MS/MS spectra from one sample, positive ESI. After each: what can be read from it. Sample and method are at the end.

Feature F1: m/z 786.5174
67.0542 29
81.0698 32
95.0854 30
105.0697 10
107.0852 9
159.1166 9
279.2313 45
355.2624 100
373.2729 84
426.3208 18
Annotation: By mass alone: 159.1166 C12H15+, 107.0852 C8H11+, 105.0697 C8H9+, 95.0854 C7H11+, 81.0698 C6H9+, 67.0542 C5H7+. Eluted at 6.1 min.

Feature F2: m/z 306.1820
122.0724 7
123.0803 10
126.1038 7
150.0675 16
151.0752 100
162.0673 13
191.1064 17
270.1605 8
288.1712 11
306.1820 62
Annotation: Mass differences fit H2O to 288.1712. By mass alone: 123.0803 C8H11O+. Tentative formulas, best first: C16H24N3O3+ 0.42. Eluted at 6.2 min.

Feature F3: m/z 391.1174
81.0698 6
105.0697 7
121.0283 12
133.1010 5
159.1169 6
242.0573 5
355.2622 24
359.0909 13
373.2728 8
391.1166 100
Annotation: Best ion formula, uncertain: C23H19O6+. This ion alone may not settle the call. Confidence 0.89. Eluted at 6.2 min.
Assigned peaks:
- 81.0698 C6H9+
- 105.0697 C8H9+
- 121.0283 C7H5O2+
- 242.0573 C14H10O4+•
- 359.0909 C22H15O5+ (CH4O lost)
- 391.1166 C23H19O6+ (precursor)

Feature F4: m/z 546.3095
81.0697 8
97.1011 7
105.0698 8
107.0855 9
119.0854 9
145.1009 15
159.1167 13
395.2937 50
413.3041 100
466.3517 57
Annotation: Ion formula C27H48NO8S+; adduct and structure open. Eluted at 6.3 min.

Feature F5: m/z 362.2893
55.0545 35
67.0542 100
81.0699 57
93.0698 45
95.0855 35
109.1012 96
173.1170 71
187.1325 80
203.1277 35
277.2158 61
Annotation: Likely formula C19H36O5 ([M+NH4]+, ion C19H40NO5+). Confidence 0.99. Eluted at 6.3 min.
Assigned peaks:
- 55.0545 C4H7+
- 67.0542 C5H7+
- 81.0699 C6H9+
- 93.0698 C7H9+
- 95.0855 C7H11+
- 109.1012 C8H13+
- 173.1170 C9H17O3+
- 187.1325 C10H19O3+
- 203.1277 C10H19O4+
- 277.2158 C18H29O2+ (CH11NO3 lost)

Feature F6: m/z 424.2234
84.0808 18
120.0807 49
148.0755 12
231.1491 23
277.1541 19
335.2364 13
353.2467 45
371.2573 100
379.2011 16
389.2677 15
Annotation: Best ion formula, uncertain: C24H30N3O4+. This scan alone may not settle the call. Confidence 0.90. Eluted at 6.3 min.
Assigned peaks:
- 84.0808 C5H10N+
- 120.0807 C8H10N+
- 148.0755 C9H10NO+
- 231.1491 C14H19N2O+
- 277.1541 C15H21N2O3+
- 335.2364 C22H29N3+•
- 379.2011 C23H27N2O3+ (CH3NO lost)

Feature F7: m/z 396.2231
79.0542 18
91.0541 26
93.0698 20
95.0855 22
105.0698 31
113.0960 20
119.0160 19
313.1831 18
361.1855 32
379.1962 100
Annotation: Mass differences fit NH3 to 379.1962, H2O + NH3 to 361.1855. Tentative formulas, best first: C17H34NO9+ 0.86. If right, neutral C17H30O9, [M+NH4]+. Under C17H34NO9+: peaks explained: 379.1962 C17H31O9+, 361.1855 C17H29O8+, 113.0960 C7H13O+, 105.0698 C8H9+, 95.0855 C7H11+, 93.0698 C7H9+, 91.0541 C7H7+, 79.0542 C6H7+. Eluted at 6.3 min.

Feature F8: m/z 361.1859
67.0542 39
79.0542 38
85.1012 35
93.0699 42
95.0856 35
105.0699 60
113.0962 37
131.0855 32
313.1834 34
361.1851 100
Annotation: Mass differences fit CH4S to 313.1834. Tentative formulas, best first: C18H33O3S2+ 0.62. Under C18H33O3S2+: fragment formulas: 313.1834 C17H29O3S+, 131.0855 C10H11+, 113.0962 C7H13O+, 105.0699 C8H9+, 95.0856 C7H11+, 93.0699 C7H9+, 85.1012 C6H13+, 79.0542 C6H7+, 67.0542 C5H7+. Eluted at 6.3 min.

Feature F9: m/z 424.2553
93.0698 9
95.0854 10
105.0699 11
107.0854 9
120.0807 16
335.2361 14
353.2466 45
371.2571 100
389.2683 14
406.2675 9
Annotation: By mass alone: 120.0807 C8H10N+, 107.0854 C8H11+, 105.0699 C8H9+, 95.0854 C7H11+, 93.0698 C7H9+. Eluted at 6.3 min.

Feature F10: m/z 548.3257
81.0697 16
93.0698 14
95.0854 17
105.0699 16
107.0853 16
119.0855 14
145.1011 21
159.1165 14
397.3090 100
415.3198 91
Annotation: Likely formula C27H46O8S ([M+NH4]+, ion C27H50NO8S+). Eluted at 6.4 min.

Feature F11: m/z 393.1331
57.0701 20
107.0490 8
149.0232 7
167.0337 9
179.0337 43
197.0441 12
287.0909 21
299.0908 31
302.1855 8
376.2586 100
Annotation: Ion formula C23H21O6+; adduct and structure open. Confidence 1.00. Eluted at 6.4 min.
Assigned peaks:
- 57.0701 C4H9+
- 107.0490 C7H7O+
- 149.0232 C8H5O3+
- 167.0337 C8H7O4+
- 179.0337 C9H7O4+
- 197.0441 C9H9O5+
- 287.0909 C16H15O5+
- 299.0908 C17H15O5+ (C6H6O lost)

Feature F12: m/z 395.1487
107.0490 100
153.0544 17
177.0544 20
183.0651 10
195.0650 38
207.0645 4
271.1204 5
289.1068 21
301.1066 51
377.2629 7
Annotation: Tentatively COc1cc(O)c(Cc2ccccc2O)c(O)c1C(=O)CCc1ccc(O)cc1 (C23H22O6, [M+H]+). Confidence 0.60. Eluted at 6.4 min.
Assigned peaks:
- 107.0490 C7H7O+
- 153.0544 C8H9O3+
- 177.0544 C10H9O3+
- 183.0651 C9H11O4+
- 195.0650 C10H11O4+
- 207.0645 C11H11O4+
- 289.1068 C16H17O5+
- 301.1066 C17H17O5+ (C6H6O lost)
Ranked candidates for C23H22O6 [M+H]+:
- COc1cc(O)c(Cc2ccccc2O)c(O)c1C(=O)CCc1ccc(O)cc1, p=0.60
- none of these, p=0.40

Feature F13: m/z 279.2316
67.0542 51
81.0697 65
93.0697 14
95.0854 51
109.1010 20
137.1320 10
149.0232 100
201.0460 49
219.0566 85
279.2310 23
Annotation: Ion formula C18H31O2+; adduct and structure open. Eluted at 6.4 min.

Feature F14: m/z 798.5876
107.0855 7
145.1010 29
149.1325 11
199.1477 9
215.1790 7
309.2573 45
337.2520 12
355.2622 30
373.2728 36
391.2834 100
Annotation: Likely 12-Ketolithocholic acid, CC(CCC(=O)O)C1CCC2C3CCC4CC(O)CCC4(C)C3CC(=O)C12C or a close isomer (C24H38O4, [2M+NH4]+). This ion alone may not settle the call. Confidence 0.78. Eluted at 6.5 min.
Assigned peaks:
- 107.0855 C8H11+
- 145.1010 C11H13+
- 149.1325 C11H17+
- 199.1477 C15H19+
- 215.1790 C16H23+
- 309.2573 C23H33+
- 337.2520 C24H33O+
- 355.2622 C24H35O2+
- 373.2728 C24H37O3+
- 391.2834 C24H39O4+

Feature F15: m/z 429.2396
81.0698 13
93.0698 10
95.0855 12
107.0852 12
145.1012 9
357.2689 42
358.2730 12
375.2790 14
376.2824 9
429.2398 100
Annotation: By mass alone: 145.1012 C11H13+, 107.0852 C8H11+, 95.0855 C7H11+, 93.0698 C7H9+, 81.0698 C6H9+. Eluted at 6.5 min.

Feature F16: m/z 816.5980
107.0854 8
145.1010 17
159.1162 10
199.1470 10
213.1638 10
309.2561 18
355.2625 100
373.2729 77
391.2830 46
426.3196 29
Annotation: Best ion formula, uncertain: C48H82NO9+. This ion alone may not settle the call. Confidence 0.64. Eluted at 6.5 min.
Assigned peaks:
- 107.0854 C8H11+
- 145.1010 C11H13+
- 159.1162 C12H15+
- 199.1470 C15H19+
- 213.1638 C16H21+
- 309.2561 C23H33+
- 355.2625 C24H35O2+
- 373.2729 C24H37O3+
- 391.2830 C24H39O4+
- 426.3196 C24H44NO5+

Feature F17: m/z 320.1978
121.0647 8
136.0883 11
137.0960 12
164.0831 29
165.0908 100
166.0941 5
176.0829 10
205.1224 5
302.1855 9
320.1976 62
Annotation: Tentative formulas, best first: C15H31NO4P+ 0.62; C17H26N3O3+ 0.36. If right, neutral C15H30NO4P, [M+H]+. Under C15H31NO4P+: fragment formulas: 137.0960 C9H13O+, 121.0647 C8H9O+. Eluted at 6.5 min.

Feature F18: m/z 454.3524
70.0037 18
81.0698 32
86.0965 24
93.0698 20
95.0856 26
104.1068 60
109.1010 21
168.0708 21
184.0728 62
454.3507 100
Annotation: By mass alone: 109.1010 C8H13+, 104.1068 C5H14NO+, 95.0856 C7H11+, 93.0698 C7H9+, 86.0965 C5H12N+, 81.0698 C6H9+. Eluted at 6.6 min.

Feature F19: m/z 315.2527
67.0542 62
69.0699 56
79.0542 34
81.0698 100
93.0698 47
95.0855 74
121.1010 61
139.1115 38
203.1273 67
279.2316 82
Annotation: Tentatively the lipid FA 18:1;O2 (C18H34O4, [M+H]+). Confidence 0.54. Eluted at 6.6 min.
Assigned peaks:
- 67.0542 C5H7+
- 69.0699 C5H9+
- 79.0542 C6H7+
- 81.0698 C6H9+
- 93.0698 C7H9+
- 95.0855 C7H11+
- 121.1010 C9H13+
- 139.1115 C9H15O+
- 203.1273 C10H19O4+
- 279.2316 C18H31O2+ (2 H2O lost)

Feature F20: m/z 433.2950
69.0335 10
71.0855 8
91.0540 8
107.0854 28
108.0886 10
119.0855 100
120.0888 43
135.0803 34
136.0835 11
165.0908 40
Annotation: Best ion formula, uncertain: C26H41O5+. Confidence 0.89. Eluted at 6.7 min.
Assigned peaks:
- 69.0335 C4H5O+
- 71.0855 C5H11+
- 91.0540 C7H7+
- 107.0854 C8H11+
- 119.0855 C9H11+
- 135.0803 C9H11O+
- 165.0908 C10H13O2+

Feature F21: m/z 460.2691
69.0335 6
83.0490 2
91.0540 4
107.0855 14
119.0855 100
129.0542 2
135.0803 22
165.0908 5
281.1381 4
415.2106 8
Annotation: Best ion formula, uncertain: C26H38NO6+. This scan alone may not settle the call. Confidence 0.70. Eluted at 6.8 min.
Assigned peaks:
- 69.0335 C4H5O+
- 107.0855 C8H11+
- 119.0855 C9H11+
- 135.0803 C9H11O+
- 165.0908 C10H13O2+
- 415.2106 C24H31O6+ (C2H7N lost)

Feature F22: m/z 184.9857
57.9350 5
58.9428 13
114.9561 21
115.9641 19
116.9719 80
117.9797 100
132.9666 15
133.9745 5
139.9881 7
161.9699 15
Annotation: Likely inorganic or metal-containing ion. Confidence 0.80. Eluted at 6.8 min.

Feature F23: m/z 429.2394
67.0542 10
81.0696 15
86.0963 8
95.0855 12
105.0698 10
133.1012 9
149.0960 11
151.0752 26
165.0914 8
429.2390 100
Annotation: By mass alone: 165.0914 C10H13O2+, 149.0960 C10H13O+, 133.1012 C10H13+, 105.0698 C8H9+, 95.0855 C7H11+, 86.0963 C5H12N+, 81.0696 C6H9+, 67.0542 C5H7+. Tentative formulas, best first: C24H33N2O5+ 0.18. Eluted at 6.8 min.

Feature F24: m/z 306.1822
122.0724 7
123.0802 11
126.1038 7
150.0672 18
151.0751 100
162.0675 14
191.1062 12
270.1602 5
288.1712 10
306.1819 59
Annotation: Mass differences fit H2O to 288.1712. By mass alone: 123.0802 C8H11O+. Tentative formulas, best first: C14H29NO4P+ 0.15; C16H24N3O3+ 0.12. Eluted at 6.8 min.

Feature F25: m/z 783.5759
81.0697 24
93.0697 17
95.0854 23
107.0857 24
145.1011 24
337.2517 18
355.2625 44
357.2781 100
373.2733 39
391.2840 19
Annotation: Best ion formula, uncertain: C48H79O8+. Confidence 0.58. Eluted at 6.8 min.
Assigned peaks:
- 81.0697 C6H9+
- 93.0697 C7H9+
- 95.0854 C7H11+
- 107.0857 C8H11+
- 145.1011 C11H13+
- 337.2517 C24H33O+
- 355.2625 C24H35O2+
- 357.2781 C24H37O2+
- 373.2733 C24H37O3+
- 391.2840 C24H39O4+
Ranked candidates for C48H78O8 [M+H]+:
- CC(CCC(=O)O)C1CCC2C3C(O)CC4CC(OC(=O)CCC(C)C5CCC6C7C(O)CC8CC(O)CCC8(C)C7CC(O)C56C)CCC4(C)C3CCC12C, p=0.08
- CC(CCC(=O)OC1CCC2(C)C(C1)CC(O)C1C2CC(O)C2(C)C(C(C)CCC(=O)O)CCC12)C1CCC2C3CCC4CC(O)CCC4(C)C3CC(O)C12C, p=0.03
- none of these, p=0.89

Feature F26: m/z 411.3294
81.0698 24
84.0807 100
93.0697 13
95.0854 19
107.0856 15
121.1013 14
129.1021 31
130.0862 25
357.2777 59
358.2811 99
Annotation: By mass alone: 130.0862 C6H12NO2+, 129.1021 C6H13N2O+, 121.1013 C9H13+, 107.0856 C8H11+, 95.0854 C7H11+, 93.0697 C7H9+, 84.0807 C5H10N+, 81.0698 C6H9+. Eluted at 6.8 min.

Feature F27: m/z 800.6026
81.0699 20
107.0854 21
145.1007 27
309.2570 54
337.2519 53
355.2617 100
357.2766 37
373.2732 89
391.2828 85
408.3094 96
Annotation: By mass alone: 145.1007 C11H13+, 107.0854 C8H11+, 81.0699 C6H9+. Eluted at 6.8 min.

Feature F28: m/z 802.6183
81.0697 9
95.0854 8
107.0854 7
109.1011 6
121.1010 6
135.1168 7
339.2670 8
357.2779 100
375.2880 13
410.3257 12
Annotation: Best ion formula, uncertain: C48H84NO8+. This ion alone may not settle the call. Confidence 0.59. Eluted at 6.8 min.
Assigned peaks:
- 81.0697 C6H9+
- 95.0854 C7H11+
- 107.0854 C8H11+
- 109.1011 C8H13+
- 121.1010 C9H13+
- 135.1168 C10H15+
- 339.2670 C24H35O+
- 357.2779 C24H37O2+
- 375.2880 C24H39O3+
- 410.3257 C24H44NO4+

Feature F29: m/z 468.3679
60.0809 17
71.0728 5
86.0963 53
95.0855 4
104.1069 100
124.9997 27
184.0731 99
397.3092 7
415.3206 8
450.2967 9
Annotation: By mass alone: 104.1069 C5H14NO+, 86.0963 C5H12N+, 60.0809 C3H10N+. Eluted at 6.9 min.

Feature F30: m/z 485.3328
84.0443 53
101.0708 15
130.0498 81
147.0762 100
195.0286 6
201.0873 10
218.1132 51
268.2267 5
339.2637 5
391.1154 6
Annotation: Likely formula C24H44N4O6 ([M+H]+, ion C24H45N4O6+). This scan alone may not settle the call. Confidence 0.84. Eluted at 6.9 min.
Assigned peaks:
- 84.0443 C4H6NO+
- 101.0708 C4H9N2O+
- 130.0498 C5H8NO3+
- 147.0762 C5H11N2O3+
- 195.0286 C9H7O5+
- 201.0873 C8H13N2O4+
- 218.1132 C8H16N3O4+
- 268.2267 C16H30NO2+
- 339.2637 C19H35N2O3+
Ranked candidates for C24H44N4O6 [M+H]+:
- CCCCCCCCCCCCCC(=O)NCC(=O)NC(C)C(=O)NC(CCC(N)=O)C(=O)O, p=0.38
- none of these, p=0.62

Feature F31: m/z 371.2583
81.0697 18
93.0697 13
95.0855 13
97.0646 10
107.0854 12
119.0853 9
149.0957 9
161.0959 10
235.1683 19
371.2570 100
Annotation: [M+H]+ of C24H34O3, probably 3-oxochola-4,6-dien-24-oate, CC(CCC(=O)O)C1CCC2C3C=CC4=CC(=O)CCC4(C)C3CCC12C. Likely class: Steroids and steroid derivatives. Confidence 0.85. Eluted at 7.0 min.
Assigned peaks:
- 81.0697 C6H9+
- 93.0697 C7H9+
- 95.0855 C7H11+
- 97.0646 C6H9O+
- 107.0854 C8H11+
- 119.0853 C9H11+
- 149.0957 C10H13O+
- 161.0959 C11H13O+
- 235.1683 C15H23O2+
- 371.2570 C24H35O3+ (precursor)
Ranked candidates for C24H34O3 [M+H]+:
- 3-oxochola-4,6-dien-24-oate, CC(CCC(=O)O)C1CCC2C3C=CC4=CC(=O)CCC4(C)C3CCC12C, p=0.85
- none of these, p=0.15

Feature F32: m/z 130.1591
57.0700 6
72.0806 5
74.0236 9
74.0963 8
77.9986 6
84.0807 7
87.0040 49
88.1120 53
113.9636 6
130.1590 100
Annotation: Ion formula C8H20N+; adduct and structure open. Eluted at 7.0 min.

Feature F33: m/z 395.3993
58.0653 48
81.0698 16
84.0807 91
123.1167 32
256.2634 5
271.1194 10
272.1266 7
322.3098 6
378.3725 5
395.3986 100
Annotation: Likely N-(2,2,6,6-tetramethylpiperidin-4-yl)hexadecanamide, CCCCCCCCCCCCCCCC(=O)NC1CC(C)(C)NC(C)(C)C1 or a close isomer (C25H50N2O, [M+H]+). Confidence 0.70. Eluted at 7.1 min.
Assigned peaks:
- 58.0653 C3H8N+
- 81.0698 C6H9+
- 84.0807 C5H10N+
- 123.1167 C9H15+
- 256.2634 C16H34NO+
- 322.3098 C21H40NO+ (C4H11N lost)
- 378.3725 C25H48NO+ (NH3 lost)
- 395.3986 C25H51N2O+ (precursor)
Ranked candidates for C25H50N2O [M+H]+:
- N-(2,2,6,6-tetramethylpiperidin-4-yl)hexadecanamide, CCCCCCCCCCCCCCCC(=O)NC1CC(C)(C)NC(C)(C)C1, p=0.70
- none of these, p=0.30

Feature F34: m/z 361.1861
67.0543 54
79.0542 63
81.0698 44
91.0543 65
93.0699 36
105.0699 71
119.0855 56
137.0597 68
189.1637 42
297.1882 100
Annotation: By mass alone: 137.0597 C8H9O2+, 119.0855 C9H11+, 105.0699 C8H9+, 93.0699 C7H9+, 91.0543 C7H7+, 81.0698 C6H9+, 79.0542 C6H7+, 67.0543 C5H7+. Tentative formulas, best first: C18H33O3S2+ 0.41. Eluted at 7.1 min.

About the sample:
Organism or sample type: Mus musculus
MS platform: Q Exactive
Title: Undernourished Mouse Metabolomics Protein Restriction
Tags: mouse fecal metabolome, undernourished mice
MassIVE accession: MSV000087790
